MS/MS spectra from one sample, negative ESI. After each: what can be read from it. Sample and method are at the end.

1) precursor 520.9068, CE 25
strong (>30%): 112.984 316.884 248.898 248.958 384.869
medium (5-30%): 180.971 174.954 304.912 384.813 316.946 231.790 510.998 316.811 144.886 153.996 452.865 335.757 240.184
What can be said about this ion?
Likely inorganic or metal-containing ion. Retention time: 272 s.

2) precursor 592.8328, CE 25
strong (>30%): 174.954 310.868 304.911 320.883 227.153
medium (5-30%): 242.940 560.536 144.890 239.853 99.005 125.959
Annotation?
Likely inorganic or metal-containing ion. Retention time: 273 s.

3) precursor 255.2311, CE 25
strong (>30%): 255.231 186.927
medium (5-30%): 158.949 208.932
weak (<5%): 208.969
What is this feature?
Likely inorganic or metal-containing ion. The spectrum may be mixed. Retention time: 273 s.

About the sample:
Sample origin: Mus musculus
Instrument: Thermo Q Exactive Plus Orbitrap
Preparation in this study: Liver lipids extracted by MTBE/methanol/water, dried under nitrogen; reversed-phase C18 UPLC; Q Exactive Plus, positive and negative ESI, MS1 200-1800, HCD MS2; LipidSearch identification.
Time: 16 weeks
Treatment: normal diet
Method: negative mode, reversed phase C18
Genotype: LBP overexpression knock-in (LBP KI/KI)
Material: liver
Data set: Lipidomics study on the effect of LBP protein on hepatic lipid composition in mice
